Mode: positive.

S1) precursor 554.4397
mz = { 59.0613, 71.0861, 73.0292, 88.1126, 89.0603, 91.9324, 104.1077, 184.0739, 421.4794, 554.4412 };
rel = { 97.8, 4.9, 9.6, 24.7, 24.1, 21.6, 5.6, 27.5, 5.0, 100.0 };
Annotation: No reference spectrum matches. Formula: undetermined. Low-mass fragments fit 104.1077 C5H14NO+, 89.0603 C4H9O2+, 88.1126 C5H14N+, 73.0292 C3H5O2+, 71.0861 C5H11+, 59.0613 C2H7N2+. RT 5.9 min.

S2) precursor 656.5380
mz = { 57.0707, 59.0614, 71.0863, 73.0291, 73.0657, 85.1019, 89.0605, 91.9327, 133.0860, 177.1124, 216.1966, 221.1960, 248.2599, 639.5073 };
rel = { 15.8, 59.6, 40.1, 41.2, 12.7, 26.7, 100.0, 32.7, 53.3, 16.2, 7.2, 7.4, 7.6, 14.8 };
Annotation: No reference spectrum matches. Formula: undetermined. Low-mass fragments fit 89.0605 C4H9O2+, 85.1019 C6H13+, 73.0291 C3H5O2+, 71.0863 C5H11+, 59.0614 C2H7N2+, 57.0707 C4H9+. RT 5.9 min.

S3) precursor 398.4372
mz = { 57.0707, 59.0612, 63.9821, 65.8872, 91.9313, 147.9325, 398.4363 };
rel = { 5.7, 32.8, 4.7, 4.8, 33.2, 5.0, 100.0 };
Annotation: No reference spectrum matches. Formula: undetermined. Low-mass fragments fit 59.0612 C2H7N2+, 57.0707 C4H9+. RT 5.9 min.

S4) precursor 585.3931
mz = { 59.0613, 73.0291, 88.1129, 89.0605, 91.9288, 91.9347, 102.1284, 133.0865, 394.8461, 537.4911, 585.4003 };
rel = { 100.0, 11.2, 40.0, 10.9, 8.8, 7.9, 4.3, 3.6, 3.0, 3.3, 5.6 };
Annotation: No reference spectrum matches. Formula: undetermined. Low-mass fragments fit 89.0605 C4H9O2+, 88.1129 C5H14N+, 73.0291 C3H5O2+, 59.0613 C2H7N2+. RT 6.0 min.

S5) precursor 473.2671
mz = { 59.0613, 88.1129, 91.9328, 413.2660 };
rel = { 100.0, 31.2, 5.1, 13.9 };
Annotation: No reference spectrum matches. Formula: undetermined. Low-mass fragments fit 88.1129 C5H14N+, 59.0613 C2H7N2+. RT 6.0 min.

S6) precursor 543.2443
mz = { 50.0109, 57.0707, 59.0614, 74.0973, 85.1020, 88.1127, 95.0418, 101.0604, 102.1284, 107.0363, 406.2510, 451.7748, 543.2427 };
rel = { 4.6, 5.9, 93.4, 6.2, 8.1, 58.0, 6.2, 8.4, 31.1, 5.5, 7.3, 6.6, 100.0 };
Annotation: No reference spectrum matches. Formula: undetermined. Low-mass fragments fit 102.1284 C6H16N+, 88.1127 C5H14N+, 85.1020 C6H13+, 74.0973 C4H12N+, 59.0614 C2H7N2+, 57.0707 C4H9+. RT 6.0 min.

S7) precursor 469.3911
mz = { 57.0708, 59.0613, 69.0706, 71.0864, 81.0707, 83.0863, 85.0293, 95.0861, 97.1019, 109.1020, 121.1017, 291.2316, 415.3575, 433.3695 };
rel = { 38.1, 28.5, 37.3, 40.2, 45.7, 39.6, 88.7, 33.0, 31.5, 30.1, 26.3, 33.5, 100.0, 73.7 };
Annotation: Tentative composition C28H53O5+. A better scan would help confirm this. Estimated probability 0.71. RT 6.0 min.
Assigned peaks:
  57.0708: C4H9+
  69.0706: C5H9+
  71.0864: C5H11+
  81.0707: C6H9+
  83.0863: C6H11+
  85.0293: C4H5O2+
  95.0861: C7H11+
  97.1019: C7H13+
  109.1020: C8H13+
  121.1017: C9H13+
  415.3575: C28H47O2+ (3 H2O lost)
  433.3695: C28H49O3+ (2 H2O lost)

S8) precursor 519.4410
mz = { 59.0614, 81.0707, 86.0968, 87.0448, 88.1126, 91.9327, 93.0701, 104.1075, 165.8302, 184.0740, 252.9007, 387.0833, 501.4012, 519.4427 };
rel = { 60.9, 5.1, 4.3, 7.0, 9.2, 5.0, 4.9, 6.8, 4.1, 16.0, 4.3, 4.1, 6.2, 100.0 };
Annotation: Ion formula C31H60NaO4+; adduct and structure open. This ion alone may not settle the call. RT 6.0 min.

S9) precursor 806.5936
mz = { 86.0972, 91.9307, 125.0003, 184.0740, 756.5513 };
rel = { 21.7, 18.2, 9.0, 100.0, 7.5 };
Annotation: Tentatively the lipid PC 35:1;O2 (C43H84NO10P, [M+H]+). Estimated probability 0.57. RT 6.0 min.
Assigned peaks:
  86.0972: C5H12N+
  125.0003: C2H6O4P+

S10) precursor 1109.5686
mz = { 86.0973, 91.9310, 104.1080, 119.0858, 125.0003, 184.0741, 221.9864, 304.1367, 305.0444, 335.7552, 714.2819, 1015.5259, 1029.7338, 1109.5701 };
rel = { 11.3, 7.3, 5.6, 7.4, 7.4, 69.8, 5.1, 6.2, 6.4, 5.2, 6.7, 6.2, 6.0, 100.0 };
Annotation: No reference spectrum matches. Formula: undetermined. Low-mass fragments fit 104.1080 C5H14NO+, 86.0973 C5H12N+. RT 6.0 min.

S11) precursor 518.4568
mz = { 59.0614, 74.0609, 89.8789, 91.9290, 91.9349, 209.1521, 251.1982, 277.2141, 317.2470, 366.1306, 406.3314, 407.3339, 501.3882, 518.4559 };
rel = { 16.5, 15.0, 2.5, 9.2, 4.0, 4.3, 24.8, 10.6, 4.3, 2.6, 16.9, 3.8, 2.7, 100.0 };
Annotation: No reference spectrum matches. Formula: undetermined. Low-mass fragments fit 74.0609 C3H8NO+, 59.0614 C2H7N2+. RT 6.1 min.

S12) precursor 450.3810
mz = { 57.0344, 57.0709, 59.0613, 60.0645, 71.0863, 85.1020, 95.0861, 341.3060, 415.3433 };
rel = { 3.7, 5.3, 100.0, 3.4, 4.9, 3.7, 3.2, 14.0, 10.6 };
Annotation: Tentative composition C24H52NO6+. Some main peaks are unassigned, so the spectrum may be mixed. RT 6.1 min.

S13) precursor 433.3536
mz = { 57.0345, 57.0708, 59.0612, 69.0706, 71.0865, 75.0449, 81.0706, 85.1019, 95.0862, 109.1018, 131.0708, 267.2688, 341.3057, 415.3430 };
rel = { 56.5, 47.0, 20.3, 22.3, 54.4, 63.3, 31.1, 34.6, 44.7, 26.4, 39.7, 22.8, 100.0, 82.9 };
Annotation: Tentatively 3-(2,3-Dihydroxypropoxy)-2-hydroxypropyl stearate, CCCCCCCCCCCCCCCCCC(=O)OCC(O)COCC(O)CO or a related isomer (C24H48O6, [M+H]+). Estimated probability 0.58. RT 6.1 min.
Ranked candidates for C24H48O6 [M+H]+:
  3-(2,3-Dihydroxypropoxy)-2-hydroxypropyl stearate, CCCCCCCCCCCCCCCCCC(=O)OCC(O)COCC(O)CO 0.58
  [2-(2,3-dihydroxypropoxy)-3-hydroxypropyl] octadecanoate, CCCCCCCCCCCCCCCCCC(=O)OCC(CO)OCC(O)CO 0.07
  CCCCCCCCCCCCCCCCCC(=O)OC(CO)COCC(O)CO 0.06
  CC(C)CCCCCCCCCCCCCCC(=O)OCC(O)COCC(O)CO 0.03
  something else 0.26
Assigned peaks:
  57.0345: C3H5O+
  57.0708: C4H9+
  69.0706: C5H9+
  71.0865: C5H11+
  75.0449: C3H7O2+
  81.0706: C6H9+
  85.1019: C6H13+
  95.0862: C7H11+
  109.1018: C8H13+
  131.0708: C6H11O3+
  267.2688: C18H35O+ (C6H14O5 lost)
  341.3057: C21H41O3+ (C3H8O3 lost)
  415.3430: C24H47O5+ (H2O lost)

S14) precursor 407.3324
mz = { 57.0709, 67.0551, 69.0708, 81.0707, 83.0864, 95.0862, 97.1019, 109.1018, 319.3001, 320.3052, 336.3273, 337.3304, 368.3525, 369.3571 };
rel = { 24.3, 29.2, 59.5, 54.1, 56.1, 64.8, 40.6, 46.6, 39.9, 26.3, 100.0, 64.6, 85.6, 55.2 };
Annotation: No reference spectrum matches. Formula: undetermined. Low-mass fragments fit 109.1018 C8H13+, 97.1019 C7H13+, 95.0862 C7H11+, 83.0864 C6H11+, 81.0707 C6H9+, 69.0708 C5H9+, 67.0551 C5H7+, 57.0709 C4H9+. RT 6.1 min.

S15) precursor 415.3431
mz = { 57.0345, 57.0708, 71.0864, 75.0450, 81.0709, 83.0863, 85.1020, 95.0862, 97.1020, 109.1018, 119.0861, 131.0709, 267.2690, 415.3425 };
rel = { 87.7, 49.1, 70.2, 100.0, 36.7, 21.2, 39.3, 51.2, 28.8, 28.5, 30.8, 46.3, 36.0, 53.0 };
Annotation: C24H47O5+; most likely C24H46O5 as [M+H]+. No structure assigned. Class: Glycerolipids. Estimated probability 0.81. RT 6.2 min.
Ranked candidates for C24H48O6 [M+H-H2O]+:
  3-(2,3-Dihydroxypropoxy)-2-hydroxypropyl stearate, CCCCCCCCCCCCCCCCCC(=O)OCC(O)COCC(O)CO 0.11
  [2-(2,3-dihydroxypropoxy)-3-hydroxypropyl] octadecanoate, CCCCCCCCCCCCCCCCCC(=O)OCC(CO)OCC(O)CO 0.03
  something else 0.86
Assigned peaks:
  57.0345: C3H5O+
  57.0708: C4H9+
  71.0864: C5H11+
  75.0450: C3H7O2+
  81.0709: C6H9+
  83.0863: C6H11+
  85.1020: C6H13+
  95.0862: C7H11+
  97.1020: C7H13+
  109.1018: C8H13+
  119.0861: C9H11+
  131.0709: C6H11O3+
  267.2690: C18H35O+ (C6H12O4 lost)
  415.3425: C24H47O5+ precursor

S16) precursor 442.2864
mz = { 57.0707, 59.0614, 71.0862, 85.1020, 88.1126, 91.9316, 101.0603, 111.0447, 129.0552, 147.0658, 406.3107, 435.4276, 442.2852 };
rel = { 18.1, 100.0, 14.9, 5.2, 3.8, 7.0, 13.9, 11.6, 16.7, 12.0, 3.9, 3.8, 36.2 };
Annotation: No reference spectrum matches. Formula: undetermined. Low-mass fragments fit 85.1020 C6H13+, 71.0862 C5H11+, 59.0614 C2H7N2+, 57.0707 C4H9+. RT 6.2 min.

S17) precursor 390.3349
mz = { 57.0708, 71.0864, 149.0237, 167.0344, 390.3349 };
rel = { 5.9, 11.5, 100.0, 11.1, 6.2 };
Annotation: Ion formula C23H45NNaO2+; adduct and structure open. This ion alone may not settle the call. RT 6.2 min.

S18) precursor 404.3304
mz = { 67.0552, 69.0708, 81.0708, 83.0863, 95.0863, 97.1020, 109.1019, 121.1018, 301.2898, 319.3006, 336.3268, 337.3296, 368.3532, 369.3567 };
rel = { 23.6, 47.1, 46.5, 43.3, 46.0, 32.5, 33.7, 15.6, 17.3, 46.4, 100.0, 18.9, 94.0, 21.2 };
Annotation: Tentative composition C23H47ClNO2+. Estimated probability 0.52. RT 6.2 min.
Assigned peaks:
  67.0552: C5H7+
  69.0708: C5H9+
  81.0708: C6H9+
  83.0863: C6H11+
  95.0863: C7H11+
  97.1020: C7H13+
  109.1019: C8H13+
  121.1018: C9H13+
  336.3268: C22H42NO+ (CH5ClO lost)
  368.3532: C23H46NO2+ (HCl lost)

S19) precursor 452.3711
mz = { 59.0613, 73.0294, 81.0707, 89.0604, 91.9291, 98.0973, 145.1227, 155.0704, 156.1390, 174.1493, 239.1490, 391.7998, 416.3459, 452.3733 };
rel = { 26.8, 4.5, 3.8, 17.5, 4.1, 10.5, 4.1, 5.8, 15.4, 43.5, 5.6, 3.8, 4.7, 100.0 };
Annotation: C25H51NNaO4+; most likely C25H51NO4 as [M+Na]+. No structure assigned. This ion alone may not settle the call. Estimated probability 0.89. RT 6.3 min.
Assigned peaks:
  73.0294: C3H5O2+
  81.0707: C6H9+
  98.0973: C6H12N+
  145.1227: C8H17O2+
  155.0704: C8H11O3+
  156.1390: C9H18NO+
  174.1493: C9H20NO2+
  452.3733: C25H51NNaO4+ precursor

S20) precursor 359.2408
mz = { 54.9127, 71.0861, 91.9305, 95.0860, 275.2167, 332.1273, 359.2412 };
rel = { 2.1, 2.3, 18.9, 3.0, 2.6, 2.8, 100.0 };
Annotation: Ion formula C17H36NaO6+; adduct and structure open. This ion alone may not settle the call. RT 6.3 min.

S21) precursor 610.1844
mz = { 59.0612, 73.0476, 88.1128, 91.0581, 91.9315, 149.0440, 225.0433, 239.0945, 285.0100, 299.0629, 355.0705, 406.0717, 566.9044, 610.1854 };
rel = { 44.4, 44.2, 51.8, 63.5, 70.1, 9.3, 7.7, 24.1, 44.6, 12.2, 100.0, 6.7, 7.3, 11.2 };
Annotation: Likely siloxane background ion. A better scan would help confirm this. Estimated probability 0.93. RT 6.3 min.

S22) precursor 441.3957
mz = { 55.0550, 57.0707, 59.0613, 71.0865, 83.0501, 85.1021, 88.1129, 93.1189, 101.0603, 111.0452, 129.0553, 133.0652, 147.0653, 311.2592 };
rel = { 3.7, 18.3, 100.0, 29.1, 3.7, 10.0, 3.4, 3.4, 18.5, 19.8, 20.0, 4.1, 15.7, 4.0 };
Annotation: C27H53O4+; most likely C27H52O4 as [M+H]+. No structure assigned. Estimated probability 0.90. RT 6.3 min.
Ranked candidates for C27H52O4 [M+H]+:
  CCCCCCCCCCCCCOC(=O)CCCCC(=O)OCCCCCCCC (in silico) 0.14
  something else 0.86
Assigned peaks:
  57.0707: C4H9+
  71.0865: C5H11+
  85.1021: C6H13+
  101.0603: C5H9O2+
  111.0452: C6H7O2+
  129.0553: C6H9O3+
  133.0652: C9H9O+
  147.0653: C6H11O4+
  311.2592: C19H35O3+ (C8H18O lost)

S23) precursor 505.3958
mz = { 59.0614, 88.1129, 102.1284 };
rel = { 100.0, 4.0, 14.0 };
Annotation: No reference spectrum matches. Formula: undetermined. Low-mass fragments fit 102.1284 C6H16N+, 59.0614 C2H7N2+. RT 6.3 min.

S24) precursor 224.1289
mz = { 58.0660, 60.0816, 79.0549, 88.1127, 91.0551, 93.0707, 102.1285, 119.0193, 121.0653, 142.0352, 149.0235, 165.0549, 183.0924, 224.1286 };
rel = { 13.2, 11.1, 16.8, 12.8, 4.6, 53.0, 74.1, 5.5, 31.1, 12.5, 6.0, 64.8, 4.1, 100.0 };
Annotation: Ion formula C12H18NO3+; adduct and structure open. Estimated probability 1.00. RT 6.3 min.
Assigned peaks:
  58.0660: C3H8N+ (C9H10O3 lost)
  60.0816: C3H10N+ (C9H8O3 lost)
  79.0549: C6H7+ (C6H11NO3 lost)
  88.1127: C5H14N+ (C7H4O3 lost)
  91.0551: C7H7+ (C5H11NO3 lost)
  93.0707: C7H9+ (C5H9NO3 lost)
  121.0653: C8H9O+ (C4H9NO2 lost)
  165.0549: C9H9O3+ (C3H9N lost)
  224.1286: C12H18NO3+ precursor

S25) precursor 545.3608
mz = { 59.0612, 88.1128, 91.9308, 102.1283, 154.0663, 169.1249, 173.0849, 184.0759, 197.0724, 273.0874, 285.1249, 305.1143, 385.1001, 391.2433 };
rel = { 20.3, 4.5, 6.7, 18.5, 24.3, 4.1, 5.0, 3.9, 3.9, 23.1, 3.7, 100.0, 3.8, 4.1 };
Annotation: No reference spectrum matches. Tentative formulas, best first: C31H49N2O6+ (score 0.12, explains 80%). Low-mass fragments fit 102.1283 C6H16N+, 59.0612 C2H7N2+. RT 6.4 min.

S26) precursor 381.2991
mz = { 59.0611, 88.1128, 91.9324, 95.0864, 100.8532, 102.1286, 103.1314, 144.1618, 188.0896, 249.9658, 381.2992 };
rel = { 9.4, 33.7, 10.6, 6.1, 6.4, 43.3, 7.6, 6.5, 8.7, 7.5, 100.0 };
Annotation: Tentative composition C21H42NaO4+. A better scan would help confirm this. RT 6.4 min.

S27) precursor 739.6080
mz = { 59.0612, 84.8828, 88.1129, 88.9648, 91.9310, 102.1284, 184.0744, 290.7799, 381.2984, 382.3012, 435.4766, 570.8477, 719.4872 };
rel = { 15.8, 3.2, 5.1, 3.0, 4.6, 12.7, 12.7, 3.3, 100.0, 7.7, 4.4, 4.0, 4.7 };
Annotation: Tentative composition C42H84NaO8+. Estimated probability 0.88. RT 6.4 min.
Assigned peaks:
  381.2984: C21H42NaO4+

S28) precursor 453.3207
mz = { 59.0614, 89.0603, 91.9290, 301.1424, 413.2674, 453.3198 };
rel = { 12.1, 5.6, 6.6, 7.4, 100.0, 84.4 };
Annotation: Tentative composition C24H46NaO6+. A better scan would help confirm this. Some main peaks are unassigned, so the spectrum may be mixed. RT 6.4 min.

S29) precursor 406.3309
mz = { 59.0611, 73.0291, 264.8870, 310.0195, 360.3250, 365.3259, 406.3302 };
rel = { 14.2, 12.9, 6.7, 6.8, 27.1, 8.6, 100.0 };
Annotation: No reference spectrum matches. Formula: undetermined. Losses from the precursor: CH2O2 to 360.3250. Low-mass fragments fit 73.0291 C3H5O2+, 59.0611 C2H7N2+. RT 6.5 min.

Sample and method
Organism: Homo sapiens
Instrument: Q-Exactive
Preparation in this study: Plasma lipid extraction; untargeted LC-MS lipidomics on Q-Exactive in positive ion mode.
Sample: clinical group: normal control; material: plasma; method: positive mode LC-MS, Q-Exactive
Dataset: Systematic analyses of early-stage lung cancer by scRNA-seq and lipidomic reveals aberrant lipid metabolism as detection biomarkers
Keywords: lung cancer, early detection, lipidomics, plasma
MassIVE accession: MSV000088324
